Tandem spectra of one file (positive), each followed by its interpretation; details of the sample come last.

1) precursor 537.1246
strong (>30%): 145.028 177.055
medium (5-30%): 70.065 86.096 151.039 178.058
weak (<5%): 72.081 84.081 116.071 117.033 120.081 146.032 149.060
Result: Tentative composition C24H25O14+. Retention 2.3 min.
Fragment ions: 177.055 = C10H9O3+ | 151.039 = C8H7O3+ | 145.028 = C9H5O2+ | 117.033 = C8H5O+

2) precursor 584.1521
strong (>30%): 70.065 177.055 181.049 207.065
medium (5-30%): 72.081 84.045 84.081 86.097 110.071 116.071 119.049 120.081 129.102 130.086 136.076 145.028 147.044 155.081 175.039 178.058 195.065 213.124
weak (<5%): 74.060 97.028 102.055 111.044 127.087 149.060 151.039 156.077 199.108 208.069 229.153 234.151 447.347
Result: Fragments with one fitting formula: 120.081 C8H10N+, 116.071 C5H10NO2+, 86.097 C5H12N+, 84.081 C5H10N+, 84.045 C4H6NO+, 72.081 C4H10N+, 70.065 C4H8N+. Retention 2.3 min.

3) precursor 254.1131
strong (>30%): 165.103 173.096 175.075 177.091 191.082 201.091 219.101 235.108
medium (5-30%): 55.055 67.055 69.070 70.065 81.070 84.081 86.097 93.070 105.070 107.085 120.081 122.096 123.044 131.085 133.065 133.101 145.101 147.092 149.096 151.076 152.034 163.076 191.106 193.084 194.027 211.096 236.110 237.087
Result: Tentative composition C11H16N3O4+. Retention 2.3 min.
Fragment ions: 237.087 = C11H13N2O4+ (loss of NH3) | 219.101 = C11H13N3O2+• | 201.091 = C11H11N3O+• | 193.084 = C9H11N3O2+• | 191.106 = C10H13N3O+• | 191.082 = C10H11N2O2+ (loss of CH5NO2) | 165.103 = C9H13N2O+ (loss of C2H3NO3) | 163.076 = C10H11O2+ (loss of CH5N3O2) | 152.034 = C7H6NO3+ | 151.076 = C9H11O2+ | 149.096 = C10H13O+ | 147.092 = C9H11N2+ | 133.101 = C10H13+ | 133.065 = C9H9O+ | 131.085 = C10H11+ | 123.044 = C7H7O2+ | 122.096 = C8H12N+ | 120.081 = C8H10N+ | 107.085 = C8H11+ | 105.070 = C8H9+ | 93.070 = C7H9+ | 86.097 = C5H12N+ | 84.081 = C5H10N+ | 81.070 = C6H9+ | 70.065 = C4H8N+ | 69.070 = C5H9+ | 67.055 = C5H7+ | 55.055 = C4H7+

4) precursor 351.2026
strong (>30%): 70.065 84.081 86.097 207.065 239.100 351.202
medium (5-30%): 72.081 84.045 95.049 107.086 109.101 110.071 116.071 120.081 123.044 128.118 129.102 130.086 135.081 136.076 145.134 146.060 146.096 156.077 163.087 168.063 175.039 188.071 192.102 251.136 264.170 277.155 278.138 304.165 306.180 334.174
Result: Tentative composition C17H27N4O4+. Retention 2.3 min.
Fragment ions: 351.202 = C17H27N4O4+ precursor | 334.174 = C17H24N3O4+ (loss of NH3) | 306.180 = C16H24N3O3+ (loss of CH3NO) | 304.165 = C16H22N3O3+ (loss of CH5NO) | 278.138 = C15H20NO4+ (loss of C2H7N3) | 277.155 = C15H21N2O3+ (loss of C2H6N2O) | 264.170 = C14H22N3O2+ (loss of C3H5NO2) | 207.065 = C11H11O4+ | 192.102 = C11H14NO2+ | 188.071 = C11H10NO2+ | 175.039 = C10H7O3+ | 168.063 = C6H8N4O2+• | 163.087 = C9H11N2O+ | 156.077 = C6H10N3O2+ | 146.096 = C10H12N+ | 146.060 = C9H8NO+ | 145.134 = C7H17N2O+ | 136.076 = C8H10NO+ | 135.081 = C9H11O+ | 130.086 = C6H12NO2+ | 129.102 = C6H13N2O+ | 128.118 = C6H14N3+ | 123.044 = C7H7O2+ | 120.081 = C8H10N+ | 116.071 = C5H10NO2+ | 110.071 = C5H8N3+ | 109.101 = C8H13+ | 107.086 = C8H11+ | 95.049 = C6H7O+ | 86.097 = C5H12N+ | 84.081 = C5H10N+ | 84.045 = C4H6NO+ | 72.081 = C4H10N+ | 70.065 = C4H8N+

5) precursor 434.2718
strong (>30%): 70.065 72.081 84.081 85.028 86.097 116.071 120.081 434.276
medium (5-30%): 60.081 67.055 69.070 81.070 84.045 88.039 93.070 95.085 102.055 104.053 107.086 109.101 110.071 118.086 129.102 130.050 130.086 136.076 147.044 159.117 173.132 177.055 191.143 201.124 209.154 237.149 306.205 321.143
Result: Fragments with one fitting formula: 173.132 C13H17+, 159.117 C12H15+, 130.050 C5H8NO3+, 120.081 C8H10N+, 118.086 C5H12NO2+, 116.071 C5H10NO2+, 109.101 C8H13+, 107.086 C8H11+, 102.055 C4H8NO2+, 95.085 C7H11+, 93.070 C7H9+, 88.039 C3H6NO2+, 86.097 C5H12N+, 85.028 C4H5O2+, 84.081 C5H10N+, 84.045 C4H6NO+, 81.070 C6H9+, 72.081 C4H10N+, 70.065 C4H8N+, 69.070 C5H9+, 67.055 C5H7+, 60.081 C3H10N+. Retention 2.4 min.

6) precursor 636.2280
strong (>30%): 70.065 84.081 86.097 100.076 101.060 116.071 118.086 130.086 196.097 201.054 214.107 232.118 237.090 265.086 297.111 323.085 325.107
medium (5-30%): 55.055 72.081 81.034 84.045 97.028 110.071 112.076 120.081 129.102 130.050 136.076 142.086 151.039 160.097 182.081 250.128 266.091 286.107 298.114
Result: Fragments with one fitting formula: 136.076 C8H10NO+, 130.050 C5H8NO3+, 120.081 C8H10N+, 118.086 C5H12NO2+, 116.071 C5H10NO2+, 86.097 C5H12N+, 84.081 C5H10N+, 84.045 C4H6NO+, 72.081 C4H10N+, 70.065 C4H8N+, 55.055 C4H7+. Formula candidates: C30H38NO14+ 0.31. Retention 2.3 min.

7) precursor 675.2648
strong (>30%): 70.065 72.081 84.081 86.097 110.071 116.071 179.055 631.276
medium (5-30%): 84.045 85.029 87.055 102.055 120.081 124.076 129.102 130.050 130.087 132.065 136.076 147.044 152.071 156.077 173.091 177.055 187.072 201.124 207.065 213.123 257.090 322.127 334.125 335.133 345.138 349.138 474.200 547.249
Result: Mass differences fit CO2 to 631.276. Fragments with one fitting formula: 152.071 C8H10NO2+, 132.065 C5H10NO3+, 130.087 C6H12NO2+, 130.050 C5H8NO3+, 120.081 C8H10N+, 116.071 C5H10NO2+, 102.055 C4H8NO2+, 87.055 C3H7N2O+, 86.097 C5H12N+, 85.029 C4H5O2+, 84.081 C5H10N+, 84.045 C4H6NO+, 72.081 C4H10N+, 70.065 C4H8N+. Retention 2.4 min.

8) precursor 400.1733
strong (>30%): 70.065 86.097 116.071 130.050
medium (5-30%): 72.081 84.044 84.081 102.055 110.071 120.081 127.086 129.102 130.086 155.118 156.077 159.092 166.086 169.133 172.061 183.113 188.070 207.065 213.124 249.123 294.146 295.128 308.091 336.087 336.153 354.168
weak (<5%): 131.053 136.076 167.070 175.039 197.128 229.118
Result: Tentative composition C17H26N3O8+. Retention 2.4 min.
Fragment ions: 354.168 = C16H24N3O6+ (loss of CH2O2) | 295.128 = C14H19N2O5+ | 249.123 = C13H17N2O3+ | 229.118 = C10H17N2O4+ | 213.124 = C10H17N2O3+ | 207.065 = C11H11O4+ | 197.128 = C10H17N2O2+ | 188.070 = C11H10NO2+ | 183.113 = C9H15N2O2+ | 175.039 = C10H7O3+ | 172.061 = C7H10NO4+ | 169.133 = C9H17N2O+ | 167.070 = C9H11O3+ | 166.086 = C9H12NO2+ | 159.092 = C10H11N2+ | 156.077 = C6H10N3O2+ | 155.118 = C8H15N2O+ | 136.076 = C8H10NO+ | 130.086 = C6H12NO2+ | 130.050 = C5H8NO3+ | 129.102 = C6H13N2O+ | 127.086 = C6H11N2O+ | 120.081 = C8H10N+ | 116.071 = C5H10NO2+ | 110.071 = C5H8N3+ | 102.055 = C4H8NO2+ | 86.097 = C5H12N+ | 84.081 = C5H10N+ | 84.044 = C4H6NO+ | 72.081 = C4H10N+ | 70.065 = C4H8N+

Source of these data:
Organism: Mus musculus
Mass spectrometer: Q Exactive
Preparation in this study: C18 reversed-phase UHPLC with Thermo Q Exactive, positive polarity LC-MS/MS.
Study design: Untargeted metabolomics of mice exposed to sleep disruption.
Treatment: sleep disruption (group not specified)
Strain: C57BL/6N
Method: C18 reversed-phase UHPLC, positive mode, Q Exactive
Study: ONR MouseStudy
